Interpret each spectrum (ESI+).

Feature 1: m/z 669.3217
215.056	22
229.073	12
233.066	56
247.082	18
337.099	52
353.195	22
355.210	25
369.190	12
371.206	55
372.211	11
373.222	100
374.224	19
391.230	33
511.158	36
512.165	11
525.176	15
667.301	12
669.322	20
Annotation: Ranked ion formulas (unconfirmed): C37H49O11+ (score 0.11, explains 96%). tR 6.3 min.

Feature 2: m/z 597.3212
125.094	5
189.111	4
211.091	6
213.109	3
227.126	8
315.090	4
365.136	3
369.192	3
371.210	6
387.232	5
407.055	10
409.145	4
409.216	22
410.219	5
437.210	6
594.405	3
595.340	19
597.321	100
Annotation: Tentative composition C29H50NaO11+. tR 5.7 min.
Annotated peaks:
- 125.094: C6H14NaO+
- 189.111: C9H17O4+
- 213.109: C9H18NaO4+
- 371.210: C19H31O7+
- 387.232: C18H36NaO7+
- 409.145: C18H26NaO9+
- 409.216: C20H34NaO7+
- 597.321: C29H50NaO11+ (precursor)

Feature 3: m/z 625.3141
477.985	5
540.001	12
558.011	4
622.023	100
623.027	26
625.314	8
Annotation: Tentative composition C30H50NaO12+. A better scan would help confirm this. Some main peaks are unassigned, so the spectrum may be mixed. tR 5.8 min.

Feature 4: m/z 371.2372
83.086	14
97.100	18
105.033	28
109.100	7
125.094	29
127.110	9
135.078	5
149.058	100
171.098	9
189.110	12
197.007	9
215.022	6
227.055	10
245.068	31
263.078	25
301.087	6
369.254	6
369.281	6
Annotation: By mass alone: 97.100 C7H13+, 83.086 C6H11+. tR 6.2 min.

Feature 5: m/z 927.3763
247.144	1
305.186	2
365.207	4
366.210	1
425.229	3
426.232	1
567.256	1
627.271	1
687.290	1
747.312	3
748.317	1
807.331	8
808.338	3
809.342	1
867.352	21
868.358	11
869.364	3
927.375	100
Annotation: Mass differences fit C2H4O2 to 867.352, C6H12O6 to 747.312. tR 5.8 min.

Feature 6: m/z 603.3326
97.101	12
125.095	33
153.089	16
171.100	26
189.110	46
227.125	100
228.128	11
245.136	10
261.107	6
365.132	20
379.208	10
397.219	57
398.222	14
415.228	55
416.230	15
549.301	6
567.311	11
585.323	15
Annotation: Ion formula C30H51O12+; adduct and structure open. This ion alone may not settle the call. Some main peaks are unassigned, so the spectrum may be mixed. tR 5.8 min.

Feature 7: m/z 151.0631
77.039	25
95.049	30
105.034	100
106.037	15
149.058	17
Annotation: Tentative composition C6H7N4O+. A better scan would help confirm this. Some main peaks are unassigned, so the spectrum may be mixed. tR 6.0 min.

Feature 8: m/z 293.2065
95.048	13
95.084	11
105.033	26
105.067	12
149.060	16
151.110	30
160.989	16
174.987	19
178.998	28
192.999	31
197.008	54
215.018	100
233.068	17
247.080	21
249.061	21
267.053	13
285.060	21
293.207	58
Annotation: Tentative composition C16H30NaO3+. A better scan would help confirm this. Some main peaks are unassigned, so the spectrum may be mixed. tR 6.3 min.

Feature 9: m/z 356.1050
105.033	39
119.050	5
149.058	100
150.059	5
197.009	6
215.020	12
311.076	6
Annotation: Ranked ion formulas (unconfirmed): C12H19N3NaO8+ (score 0.08, explains 86%). tR 6.1 min.

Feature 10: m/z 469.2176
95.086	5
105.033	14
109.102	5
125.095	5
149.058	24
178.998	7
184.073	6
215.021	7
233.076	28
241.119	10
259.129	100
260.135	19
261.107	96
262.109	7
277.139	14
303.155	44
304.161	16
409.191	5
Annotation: Ranked ion formulas (unconfirmed): C22H33N2O9+ (score 0.08, explains 92%). tR 5.8 min.

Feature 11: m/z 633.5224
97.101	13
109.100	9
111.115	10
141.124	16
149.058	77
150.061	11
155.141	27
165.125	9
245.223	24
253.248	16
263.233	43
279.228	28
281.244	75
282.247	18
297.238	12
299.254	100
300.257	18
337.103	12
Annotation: By mass alone: 111.115 C8H15+, 97.101 C7H13+. tR 6.2 min.

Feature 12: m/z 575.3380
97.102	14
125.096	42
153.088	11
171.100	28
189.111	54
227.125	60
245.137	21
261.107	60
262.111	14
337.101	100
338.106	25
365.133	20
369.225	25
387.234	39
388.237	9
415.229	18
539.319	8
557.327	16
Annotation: Tentative composition C29H51O11+. Some main peaks are unassigned, so the spectrum may be mixed. tR 5.7 min.

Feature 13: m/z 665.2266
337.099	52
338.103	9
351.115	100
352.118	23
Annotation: Ranked ion formulas (unconfirmed): C28H41O18+ (score 0.28, explains 97%); C35H37O13+ (score 0.15, explains 97%). tR 6.3 min.

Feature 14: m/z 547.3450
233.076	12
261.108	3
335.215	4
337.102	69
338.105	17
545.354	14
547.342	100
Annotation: Tentative composition C28H51O10+. A better scan would help confirm this. Some main peaks are unassigned, so the spectrum may be mixed. tR 5.8 min.

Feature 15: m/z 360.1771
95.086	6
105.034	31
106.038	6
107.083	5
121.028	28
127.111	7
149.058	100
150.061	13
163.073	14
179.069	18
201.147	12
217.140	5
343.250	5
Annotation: Ion formula C20H26NO5+; adduct and structure open. A better scan would help confirm this. Some main peaks are unassigned, so the spectrum may be mixed. tR 6.0 min.

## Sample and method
Sample origin: Homo sapiens
Acquired on: maXis
Preparation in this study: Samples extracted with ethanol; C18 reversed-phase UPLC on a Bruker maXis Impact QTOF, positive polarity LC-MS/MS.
Clinical group: healthy late preterm infant
Material: oral cavity swab
Method: C18 RP-UPLC maXis Impact positive mode
Repository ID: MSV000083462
